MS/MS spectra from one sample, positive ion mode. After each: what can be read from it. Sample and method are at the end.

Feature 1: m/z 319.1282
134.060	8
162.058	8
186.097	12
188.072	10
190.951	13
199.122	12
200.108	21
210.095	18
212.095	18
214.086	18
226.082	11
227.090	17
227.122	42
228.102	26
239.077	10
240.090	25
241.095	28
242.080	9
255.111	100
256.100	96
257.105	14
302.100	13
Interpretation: Ion C16H19N2O5+, likely [M+H]+ of C16H18N2O5; structure open. Estimated probability 0.90. It comes off at 3.4 min.
Assigned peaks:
- 134.060 C8H8NO+
- 188.072 C11H10NO2+
- 199.122 C13H15N2+
- 200.108 C13H14NO+
- 214.086 C13H12NO2+
- 228.102 C14H14NO2+ (C2H5NO3 lost)
- 242.080 C14H12NO3+ (C2H7NO2 lost)
- 256.100 C15H14NO3+ (CH5NO2 lost)

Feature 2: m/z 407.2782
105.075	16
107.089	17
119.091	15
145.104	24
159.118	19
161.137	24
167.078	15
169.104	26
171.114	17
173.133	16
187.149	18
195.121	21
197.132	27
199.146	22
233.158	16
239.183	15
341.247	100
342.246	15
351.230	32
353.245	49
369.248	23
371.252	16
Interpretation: Composition C24H39O5+; not identified further. It comes off at 3.8 min.

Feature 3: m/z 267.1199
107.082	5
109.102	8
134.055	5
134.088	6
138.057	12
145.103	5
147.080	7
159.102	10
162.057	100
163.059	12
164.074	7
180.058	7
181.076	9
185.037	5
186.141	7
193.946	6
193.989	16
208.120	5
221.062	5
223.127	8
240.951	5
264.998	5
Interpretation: Tentative composition C14H19O5+. This scan alone may not settle the call. Much of the strong signal is not assigned to this ion. It comes off at 3.9 min.

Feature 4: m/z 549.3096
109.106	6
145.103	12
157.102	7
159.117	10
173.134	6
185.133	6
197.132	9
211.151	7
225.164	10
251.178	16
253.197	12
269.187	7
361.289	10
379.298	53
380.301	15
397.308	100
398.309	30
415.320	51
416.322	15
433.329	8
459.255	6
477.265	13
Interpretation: Composition C27H49O9S+; not identified further. This scan alone may not settle the call. Much of the strong signal is not assigned to this ion. It comes off at 4.0 min.

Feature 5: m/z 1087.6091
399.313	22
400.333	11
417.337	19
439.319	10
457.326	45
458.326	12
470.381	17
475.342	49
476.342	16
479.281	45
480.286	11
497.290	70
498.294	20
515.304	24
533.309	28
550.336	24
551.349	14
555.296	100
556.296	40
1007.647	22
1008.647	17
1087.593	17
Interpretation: Composition C54H96NaO16S2+; not identified further. Class: Steroids and steroid derivatives. Estimated probability 0.97. It comes off at 4.4 min.
Assigned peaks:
- 457.326 C27H46NaO4+
- 1007.647 C54H96NaO13S+ (SO3 lost)

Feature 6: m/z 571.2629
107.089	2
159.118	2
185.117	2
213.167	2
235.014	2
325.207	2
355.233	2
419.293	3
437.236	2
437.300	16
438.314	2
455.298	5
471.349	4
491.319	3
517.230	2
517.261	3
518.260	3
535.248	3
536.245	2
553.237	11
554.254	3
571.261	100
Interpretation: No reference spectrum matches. No formula scored well. Neutral losses: 2 H2O to 535.248, 3 H2O to 517.230. Small ions: 159.118 C12H15+. It comes off at 4.6 min.

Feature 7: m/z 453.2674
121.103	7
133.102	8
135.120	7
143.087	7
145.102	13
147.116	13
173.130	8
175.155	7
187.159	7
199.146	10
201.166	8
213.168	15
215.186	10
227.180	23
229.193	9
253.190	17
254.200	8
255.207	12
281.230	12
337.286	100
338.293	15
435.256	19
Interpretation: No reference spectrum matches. No formula scored well. Small ions: 145.102 C11H13+, 143.087 C11H11+, 133.102 C10H13+, 121.103 C9H13+. It comes off at 4.6 min.

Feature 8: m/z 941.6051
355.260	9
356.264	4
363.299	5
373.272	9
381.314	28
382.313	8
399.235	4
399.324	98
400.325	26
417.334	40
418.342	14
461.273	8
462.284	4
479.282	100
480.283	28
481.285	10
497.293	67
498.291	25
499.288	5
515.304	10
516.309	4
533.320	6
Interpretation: Tentative composition C51H86N2NaO12+. Another ion of the same compound would help confirm this. Estimated probability 0.68. It comes off at 4.6 min.

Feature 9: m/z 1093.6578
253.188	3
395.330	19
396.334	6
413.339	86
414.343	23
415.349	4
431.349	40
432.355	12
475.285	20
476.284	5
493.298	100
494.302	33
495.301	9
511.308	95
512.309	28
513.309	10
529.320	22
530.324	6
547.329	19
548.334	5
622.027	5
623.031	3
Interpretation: Ion C56H101O16S2+, likely [2M+H]+ of C28H50O8S; structure open. Another ion of the same compound would help confirm this. Estimated probability 0.75. It comes off at 5.1 min.
Assigned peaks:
- 395.330 C28H43O+
- 413.339 C28H45O2+
- 475.285 C31H39O4+

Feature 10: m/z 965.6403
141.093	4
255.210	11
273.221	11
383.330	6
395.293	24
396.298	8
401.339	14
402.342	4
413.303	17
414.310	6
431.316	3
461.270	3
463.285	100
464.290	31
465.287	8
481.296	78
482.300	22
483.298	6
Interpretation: Tentative composition C54H95KNaO10+. Another ion of the same compound would help confirm this. Estimated probability 0.65. It comes off at 5.3 min.

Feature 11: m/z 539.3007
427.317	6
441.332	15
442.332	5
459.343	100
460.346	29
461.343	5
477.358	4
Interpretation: Ion C27H48NaO7S+, likely [M+Na]+ of C27H48O7S; structure open. Class: Steroids and steroid derivatives. Estimated probability 0.86. It comes off at 5.3 min.
Assigned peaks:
- 427.317 C26H44NaO3+
- 441.332 C27H46NaO3+ (H2O4S lost)
- 459.343 C27H48NaO4+ (SO3 lost)

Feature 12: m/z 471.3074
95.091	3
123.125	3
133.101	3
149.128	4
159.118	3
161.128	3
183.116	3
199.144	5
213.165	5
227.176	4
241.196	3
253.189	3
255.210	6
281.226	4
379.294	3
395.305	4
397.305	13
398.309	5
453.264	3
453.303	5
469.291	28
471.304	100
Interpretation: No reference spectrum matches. No formula scored well. Neutral losses: H2O to 453.303. Small ions: 159.118 C12H15+, 149.128 C6H17N2O2+. It comes off at 5.5 min.

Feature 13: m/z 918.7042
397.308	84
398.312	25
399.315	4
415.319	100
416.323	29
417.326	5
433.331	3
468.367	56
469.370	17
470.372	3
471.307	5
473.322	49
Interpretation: Tentative composition C54H96NO10+. Another ion of the same compound would help confirm this. Estimated probability 0.72. It comes off at 5.7 min.
Assigned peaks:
- 397.308 C27H41O2+
- 415.319 C27H43O3+
- 471.307 C36H39+
- 473.322 C36H41+

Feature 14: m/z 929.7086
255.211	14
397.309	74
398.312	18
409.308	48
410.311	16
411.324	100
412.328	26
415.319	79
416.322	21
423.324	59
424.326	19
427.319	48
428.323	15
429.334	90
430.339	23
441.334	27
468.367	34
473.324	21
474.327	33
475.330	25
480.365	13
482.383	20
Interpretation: Ion C56H97O10+, likely [2M+H]+ of C28H48O5; structure open. Another ion of the same compound would help confirm this. Estimated probability 0.79. It comes off at 5.9 min.
Assigned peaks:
- 255.211 C19H27+
- 397.309 C27H41O2+
- 409.308 C28H41O2+
- 411.324 C28H43O2+
- 415.319 C27H43O3+
- 423.324 C29H43O2+
- 427.319 C28H43O3+
- 429.334 C28H45O3+
- 441.334 C29H45O3+
- 475.330 C25H47O8+

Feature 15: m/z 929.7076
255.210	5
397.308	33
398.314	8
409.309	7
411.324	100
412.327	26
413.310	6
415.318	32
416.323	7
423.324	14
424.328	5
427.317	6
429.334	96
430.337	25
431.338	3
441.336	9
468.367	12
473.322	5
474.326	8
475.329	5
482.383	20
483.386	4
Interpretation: Tentative composition C56H97O10+. Estimated probability 0.75. It comes off at 6.0 min.
Ranked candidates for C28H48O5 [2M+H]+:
- COC(=O)C(C)CCCC(C)C1CCC2C3C(O)CC4CC(O)CCC4(C)C3CC(O)C12C, p=0.14
- something else, p=0.86
Assigned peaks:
- 255.210 C19H27+
- 397.308 C27H41O2+
- 409.309 C28H41O2+
- 411.324 C28H43O2+
- 413.310 C27H41O3+
- 415.318 C27H43O3+
- 423.324 C29H43O2+
- 429.334 C28H45O3+
- 441.336 C29H45O3+
- 473.322 C36H41+
- 475.329 C25H47O8+

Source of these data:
Source given for the study: animalia
Instrument: maXis
Preparation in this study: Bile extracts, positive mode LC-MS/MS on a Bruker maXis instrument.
Method: positive mode LC-MS/MS, maXis
Material: bile
Title: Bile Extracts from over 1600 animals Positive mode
